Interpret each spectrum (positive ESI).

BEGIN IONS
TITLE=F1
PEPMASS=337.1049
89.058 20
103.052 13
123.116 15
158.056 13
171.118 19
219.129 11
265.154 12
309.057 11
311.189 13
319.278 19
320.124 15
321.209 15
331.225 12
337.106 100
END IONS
Tentative composition C18H18NaO5+. Another ion of the same compound would help confirm this. Eluted at 89 s.

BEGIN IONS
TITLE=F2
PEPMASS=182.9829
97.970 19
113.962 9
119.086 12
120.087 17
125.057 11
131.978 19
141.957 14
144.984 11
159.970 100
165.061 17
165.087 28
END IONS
Reads as inorganic or metal-containing ion. (p = 0.80). Eluted at 53 s.

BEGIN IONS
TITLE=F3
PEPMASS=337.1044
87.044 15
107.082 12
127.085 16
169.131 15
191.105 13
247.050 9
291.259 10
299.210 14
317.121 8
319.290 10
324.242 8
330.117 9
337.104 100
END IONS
Tentative composition C18H18NaO5+. Another ion of the same compound would help confirm this. Eluted at 58 s.

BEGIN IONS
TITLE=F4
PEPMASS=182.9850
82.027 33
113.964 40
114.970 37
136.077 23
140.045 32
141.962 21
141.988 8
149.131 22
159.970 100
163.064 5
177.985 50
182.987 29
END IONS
Reads as inorganic or metal-containing ion. A better scan would help confirm this. (p = 0.75). Eluted at 49 s.

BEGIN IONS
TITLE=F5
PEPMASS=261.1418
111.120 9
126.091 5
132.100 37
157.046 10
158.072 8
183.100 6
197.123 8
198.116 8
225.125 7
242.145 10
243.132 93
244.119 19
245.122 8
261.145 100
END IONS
Tentatively gamma-Glutamylleucine, CC(C)CC(NC(=O)CCC(N)C(=O)O)C(=O)O or a related isomer (C11H20N2O5, [M+H]+). A better scan would help confirm this. (p = 0.69). Eluted at 49 s.
Chance of each structure for C11H20N2O5 [M+H]+: gamma-Glutamylleucine, CC(C)CC(NC(=O)CCC(N)C(=O)O)C(=O)O 38%; 2-[[(4S)-4-amino-4-carboxybutanoyl]amino]hexanoic acid, CCCCC(NC(=O)CCC(N)C(=O)O)C(=O)O 6%; gamma-Glu-Ile, CCC(C)C(NC(=O)CCC(N)C(=O)O)C(=O)O 4%; Glu-Leu, CC(C)CC(NC(=O)C(N)CCC(=O)O)C(=O)O 3%; something else 49%
Assigned peaks: m/z 261.145 C11H21N2O5+ (precursor); m/z 244.119 C11H18NO5+ loss of NH3; m/z 243.132 C11H19N2O4+ loss of H2O; m/z 183.100 C10H15O3+ loss of CH6N2O2; m/z 126.091 C7H12NO+

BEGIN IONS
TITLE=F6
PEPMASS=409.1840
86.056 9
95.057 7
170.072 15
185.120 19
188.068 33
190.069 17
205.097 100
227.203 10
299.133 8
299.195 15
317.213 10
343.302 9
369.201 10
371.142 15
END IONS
Tentative composition C22H25N4O4+. A better scan would help confirm this. (p = 0.72). Eluted at 82 s.
Assigned peaks: m/z 205.097 C11H13N2O2+; m/z 170.072 C10H8N3+

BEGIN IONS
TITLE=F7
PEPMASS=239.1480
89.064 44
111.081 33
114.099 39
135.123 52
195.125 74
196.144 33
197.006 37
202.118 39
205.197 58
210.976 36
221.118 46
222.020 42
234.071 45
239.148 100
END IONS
Tentative composition C10H23O6+. A better scan would help confirm this. Some main peaks are unassigned, so the spectrum may be mixed. Eluted at 92 s.

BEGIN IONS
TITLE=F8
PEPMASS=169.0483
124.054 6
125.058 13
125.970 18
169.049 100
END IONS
Tentative composition C8H9O4+. A better scan would help confirm this. Eluted at 53 s.

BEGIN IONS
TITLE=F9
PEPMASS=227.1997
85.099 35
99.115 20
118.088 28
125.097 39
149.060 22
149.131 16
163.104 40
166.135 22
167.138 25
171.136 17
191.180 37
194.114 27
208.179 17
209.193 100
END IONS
C14H27O2+; most likely C14H26O2 as [M+H]+. No structure assigned. Some main peaks are unassigned, so the spectrum may be mixed. Eluted at 99 s.

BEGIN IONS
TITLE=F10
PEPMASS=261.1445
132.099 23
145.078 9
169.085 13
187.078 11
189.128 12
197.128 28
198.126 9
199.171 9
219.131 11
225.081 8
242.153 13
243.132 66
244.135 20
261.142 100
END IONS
C11H21N2O5+; most likely C11H20N2O5 as [M+H]+. No structure assigned. Eluted at 51 s.

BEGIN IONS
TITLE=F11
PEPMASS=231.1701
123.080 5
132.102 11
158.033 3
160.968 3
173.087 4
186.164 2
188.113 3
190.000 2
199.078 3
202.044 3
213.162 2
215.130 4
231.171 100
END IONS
Tentative composition C11H23N2O3+. Eluted at 53 s.

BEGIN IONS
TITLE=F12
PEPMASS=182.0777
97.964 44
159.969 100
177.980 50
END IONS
Reads as inorganic or metal-containing ion. A better scan would help confirm this. (p = 0.68). Eluted at 48 s.

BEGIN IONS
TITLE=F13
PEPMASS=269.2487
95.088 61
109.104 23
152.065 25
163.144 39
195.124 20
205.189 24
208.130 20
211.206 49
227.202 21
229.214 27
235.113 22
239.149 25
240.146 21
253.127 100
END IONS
Tentative composition C17H33O2+. A better scan would help confirm this. Some main peaks are unassigned, so the spectrum may be mixed. Eluted at 60 s.

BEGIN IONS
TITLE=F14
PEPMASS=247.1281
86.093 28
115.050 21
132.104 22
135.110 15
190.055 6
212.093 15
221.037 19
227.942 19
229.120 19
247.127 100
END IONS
Tentative composition C10H19N2O5+. Eluted at 55 s.

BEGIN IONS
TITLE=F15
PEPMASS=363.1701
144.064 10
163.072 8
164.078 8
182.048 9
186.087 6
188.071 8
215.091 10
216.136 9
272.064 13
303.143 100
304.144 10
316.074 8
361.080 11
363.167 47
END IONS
Tentative composition C22H23N2O3+. A better scan would help confirm this. Some main peaks are unassigned, so the spectrum may be mixed. Eluted at 119 s.

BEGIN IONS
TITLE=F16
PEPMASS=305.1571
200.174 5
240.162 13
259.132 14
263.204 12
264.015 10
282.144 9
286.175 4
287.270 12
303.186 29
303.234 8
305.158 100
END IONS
Tentative composition C12H26NaO7+. Another ion of the same compound would help confirm this. Eluted at 107 s.

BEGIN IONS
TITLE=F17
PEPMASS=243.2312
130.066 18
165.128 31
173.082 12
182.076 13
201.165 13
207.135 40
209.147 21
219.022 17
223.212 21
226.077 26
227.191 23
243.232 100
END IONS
Tentative composition C15H31O2+. Some main peaks are unassigned, so the spectrum may be mixed. Eluted at 100 s.

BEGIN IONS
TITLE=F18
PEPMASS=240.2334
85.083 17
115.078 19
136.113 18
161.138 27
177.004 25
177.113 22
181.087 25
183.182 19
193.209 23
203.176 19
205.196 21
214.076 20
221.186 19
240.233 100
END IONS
Tentative composition C15H30NO+. A better scan would help confirm this. Some main peaks are unassigned, so the spectrum may be mixed. Eluted at 74 s.

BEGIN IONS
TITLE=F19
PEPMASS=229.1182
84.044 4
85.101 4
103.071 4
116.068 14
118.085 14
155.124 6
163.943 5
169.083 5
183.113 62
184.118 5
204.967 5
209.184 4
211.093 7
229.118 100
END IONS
[M+H]+ of C10H16N2O4; probably Pyroglutamylvaline, CC(C)C(NC(=O)C1CCC(=O)N1)C(=O)O or a near isomer. Likely class: Carboxylic acids and derivatives. (p = 0.75). Eluted at 89 s.
Chance of each structure for C10H16N2O4 [M+H]+: Pyroglutamylvaline, CC(C)C(NC(=O)C1CCC(=O)N1)C(=O)O 43%; something else 57%
Assigned peaks: m/z 229.118 C10H17N2O4+ (precursor); m/z 183.113 C9H15N2O2+ loss of CH2O2; m/z 118.085 C5H12NO2+; m/z 85.101 C6H13+; m/z 84.044 C4H6NO+

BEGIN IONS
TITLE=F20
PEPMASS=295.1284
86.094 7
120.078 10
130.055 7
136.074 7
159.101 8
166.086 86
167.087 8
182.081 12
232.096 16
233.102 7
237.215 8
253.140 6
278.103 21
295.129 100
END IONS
Tentatively Glutamylphenylalanine, NC(CCC(=O)NC(Cc1ccccc1)C(=O)O)C(=O)O (C14H18N2O5, [M+H]+). Likely class: Carboxylic acids and derivatives. (p = 0.57). Eluted at 114 s.
Chance of each structure for C14H18N2O5 [M+H]+: Glutamylphenylalanine, NC(CCC(=O)NC(Cc1ccccc1)C(=O)O)C(=O)O 57%; something else 43%
Assigned peaks: m/z 295.129 C14H19N2O5+ (precursor); m/z 278.103 C14H16NO5+ loss of NH3; m/z 232.096 C13H14NO3+ loss of CH5NO2; m/z 182.081 C9H12NO3+; m/z 166.086 C9H12NO2+; m/z 159.101 C8H15O3+

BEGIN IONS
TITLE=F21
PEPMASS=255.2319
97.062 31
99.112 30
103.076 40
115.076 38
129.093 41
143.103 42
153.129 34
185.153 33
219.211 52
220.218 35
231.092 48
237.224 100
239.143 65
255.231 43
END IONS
Ion formula C16H31O2+; adduct and structure open. Some main peaks are unassigned, so the spectrum may be mixed. Eluted at 87 s.

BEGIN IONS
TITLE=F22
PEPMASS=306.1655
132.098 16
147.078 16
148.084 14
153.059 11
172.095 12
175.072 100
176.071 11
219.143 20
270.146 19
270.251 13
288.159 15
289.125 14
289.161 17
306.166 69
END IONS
C12H24N3O6+; most likely C12H23N3O6 as [M+H]+. No structure assigned. Likely class: Polypeptides. A better scan would help confirm this. (p = 0.93). Eluted at 49 s.
Chance of each structure for C12H23N3O6 [M+H]+: Ser-Ser-Leu, CC(C)CC(NC(=O)C(CO)NC(=O)C(N)CO)C(=O)O 30%; Ser-Ser-Ile, CCC(C)C(NC(=O)C(CO)NC(=O)C(N)CO)C(=O)O 10%; something else 60%
Assigned peaks: m/z 306.166 C12H24N3O6+ (precursor); m/z 270.146 C12H20N3O4+ loss of 2 H2O; m/z 176.071 C10H10NO2+; m/z 175.072 C6H11N2O4+; m/z 172.095 C8H14NO3+

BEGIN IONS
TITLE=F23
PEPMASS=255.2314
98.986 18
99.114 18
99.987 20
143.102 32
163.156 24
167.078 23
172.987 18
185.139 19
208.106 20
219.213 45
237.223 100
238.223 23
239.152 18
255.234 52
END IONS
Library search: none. Formula: undetermined. Eluted at 51 s.

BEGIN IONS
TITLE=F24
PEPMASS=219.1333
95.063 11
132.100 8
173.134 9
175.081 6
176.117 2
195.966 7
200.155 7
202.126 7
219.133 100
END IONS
Ion formula C9H19N2O4+; adduct and structure open. A better scan would help confirm this. Eluted at 47 s.

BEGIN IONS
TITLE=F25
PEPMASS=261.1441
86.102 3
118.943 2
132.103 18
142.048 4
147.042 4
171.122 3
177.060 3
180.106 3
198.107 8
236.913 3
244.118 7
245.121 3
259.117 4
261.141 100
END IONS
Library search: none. Formula: undetermined. Precursor loses NH3 to 244.118, C5H7NO3 to 132.103. Small ions: 132.103 C6H14NO2+. Eluted at 85 s.

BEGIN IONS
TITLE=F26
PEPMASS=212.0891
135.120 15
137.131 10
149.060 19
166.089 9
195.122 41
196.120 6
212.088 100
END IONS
Ion formula C8H15NNaO4+; adduct and structure open. Another ion of the same compound would help confirm this. Eluted at 113 s.

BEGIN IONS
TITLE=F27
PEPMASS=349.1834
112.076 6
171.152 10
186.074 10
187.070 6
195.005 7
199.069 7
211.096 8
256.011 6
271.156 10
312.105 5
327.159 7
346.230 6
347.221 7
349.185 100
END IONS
Tentative composition C18H23F2N4O+. A better scan would help confirm this. Eluted at 117 s.

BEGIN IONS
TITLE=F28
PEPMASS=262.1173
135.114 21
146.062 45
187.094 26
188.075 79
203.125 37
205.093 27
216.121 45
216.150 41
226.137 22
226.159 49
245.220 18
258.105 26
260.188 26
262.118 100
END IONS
Tentative composition C13H16N3O3+. Some main peaks are unassigned, so the spectrum may be mixed. Eluted at 119 s.

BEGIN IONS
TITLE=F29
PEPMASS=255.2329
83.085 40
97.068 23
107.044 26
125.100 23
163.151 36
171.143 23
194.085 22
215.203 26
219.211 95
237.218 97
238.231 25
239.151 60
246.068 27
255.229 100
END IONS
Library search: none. Formula: undetermined. Precursor loses 2 H2O to 219.211. Small ions: 83.085 C6H11+. Eluted at 111 s.

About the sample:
Species: Homo sapiens
Instrument: maXis
Preparation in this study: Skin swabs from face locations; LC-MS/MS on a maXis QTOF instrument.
Treatment: Colgate facial cleanser
Time: day 14, 88 hours after use
Material: facial skin swab
Study: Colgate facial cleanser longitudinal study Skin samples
